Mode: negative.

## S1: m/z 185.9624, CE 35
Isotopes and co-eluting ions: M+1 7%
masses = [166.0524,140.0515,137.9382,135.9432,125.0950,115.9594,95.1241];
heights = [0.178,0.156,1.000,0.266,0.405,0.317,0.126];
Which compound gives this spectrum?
Reads as inorganic or metal-containing ion. Confidence 0.80. RT 1442 s.

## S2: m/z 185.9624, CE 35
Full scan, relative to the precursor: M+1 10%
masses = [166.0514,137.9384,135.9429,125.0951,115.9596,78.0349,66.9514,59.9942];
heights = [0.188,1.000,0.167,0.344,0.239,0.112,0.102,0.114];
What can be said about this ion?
Reads as inorganic or metal-containing ion. Confidence 0.80. RT 1402 s.

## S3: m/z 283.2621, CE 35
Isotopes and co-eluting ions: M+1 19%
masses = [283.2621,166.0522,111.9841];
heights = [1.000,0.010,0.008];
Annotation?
Ion formula C18H35O2-; adduct and structure open. A better scan would help confirm this. RT 1417 s.

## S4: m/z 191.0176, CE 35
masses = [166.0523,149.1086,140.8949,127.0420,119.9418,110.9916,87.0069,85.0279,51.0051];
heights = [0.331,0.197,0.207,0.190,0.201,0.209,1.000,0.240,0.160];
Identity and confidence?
Ion formula C6H7O7-; adduct and structure open. A better scan would help confirm this. Some main peaks are unassigned, so the spectrum may be mixed. RT 1435 s.

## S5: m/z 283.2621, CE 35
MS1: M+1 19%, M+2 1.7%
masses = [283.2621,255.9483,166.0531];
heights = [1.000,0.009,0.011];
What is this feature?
Ion formula C18H35O2-; adduct and structure open. A better scan would help confirm this. RT 1392 s.

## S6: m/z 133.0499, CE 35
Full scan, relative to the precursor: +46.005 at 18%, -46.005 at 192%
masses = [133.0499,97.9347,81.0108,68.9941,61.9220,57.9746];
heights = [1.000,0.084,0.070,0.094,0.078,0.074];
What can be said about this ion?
Ion formula C5H9O4-; adduct and structure open. RT 1449 s.

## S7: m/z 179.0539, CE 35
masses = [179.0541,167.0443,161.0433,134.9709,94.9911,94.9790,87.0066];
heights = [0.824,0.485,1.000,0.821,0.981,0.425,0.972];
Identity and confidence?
Ion formula C6H11O6-; adduct and structure open. The spectrum may be mixed. RT 1381 s.

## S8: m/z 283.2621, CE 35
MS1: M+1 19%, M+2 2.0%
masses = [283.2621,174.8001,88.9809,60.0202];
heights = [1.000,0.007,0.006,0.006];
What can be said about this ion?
Ion formula probably C18H35O2-. RT 1467 s.

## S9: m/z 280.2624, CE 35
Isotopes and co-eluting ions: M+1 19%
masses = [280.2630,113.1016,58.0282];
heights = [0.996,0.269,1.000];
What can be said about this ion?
Ion formula probably C18H34NO-. A better scan would help confirm this. RT 1453 s.

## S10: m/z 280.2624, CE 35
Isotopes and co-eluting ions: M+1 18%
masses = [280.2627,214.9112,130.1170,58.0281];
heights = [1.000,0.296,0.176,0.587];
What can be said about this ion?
Ion formula probably C18H34NO-. RT 1478 s.

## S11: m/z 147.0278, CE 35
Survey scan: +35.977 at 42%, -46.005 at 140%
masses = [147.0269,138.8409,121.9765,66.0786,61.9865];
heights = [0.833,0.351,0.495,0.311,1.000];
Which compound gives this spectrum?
Reads as inorganic or metal-containing ion. Confidence 0.65. RT 1395 s.

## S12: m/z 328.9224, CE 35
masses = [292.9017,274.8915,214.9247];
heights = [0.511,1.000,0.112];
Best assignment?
Reads as inorganic or metal-containing ion. Confidence 0.80. RT 1378 s.

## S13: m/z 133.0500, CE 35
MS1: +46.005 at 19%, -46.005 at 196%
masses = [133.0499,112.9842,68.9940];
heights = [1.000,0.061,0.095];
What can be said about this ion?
Ion formula probably C5H9O4-. A better scan would help confirm this. RT 1500 s.

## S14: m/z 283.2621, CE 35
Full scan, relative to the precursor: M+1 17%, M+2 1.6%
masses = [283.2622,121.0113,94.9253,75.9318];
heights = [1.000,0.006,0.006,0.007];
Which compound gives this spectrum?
Ion formula probably C18H35O2-. RT 1493 s.

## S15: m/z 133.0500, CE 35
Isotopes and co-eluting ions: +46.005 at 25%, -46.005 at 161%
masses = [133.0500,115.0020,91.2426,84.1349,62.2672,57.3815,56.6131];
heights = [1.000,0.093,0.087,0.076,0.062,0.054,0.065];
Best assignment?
Ion formula probably C5H9O4-. A better scan would help confirm this. RT 1399 s.

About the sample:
Source: Mus musculus
Instrument: Thermo Q Exactive Orbitrap
Preparation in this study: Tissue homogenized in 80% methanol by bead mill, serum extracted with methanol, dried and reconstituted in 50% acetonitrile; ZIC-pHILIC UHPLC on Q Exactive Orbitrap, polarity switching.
Genotype: wild type dam
Material: fetal brain
Time: embryonic day 10
Treatment: 13C-glucose infusion of dam for 3 hours
Health: normal pregnancy (euglycemic)
Dataset: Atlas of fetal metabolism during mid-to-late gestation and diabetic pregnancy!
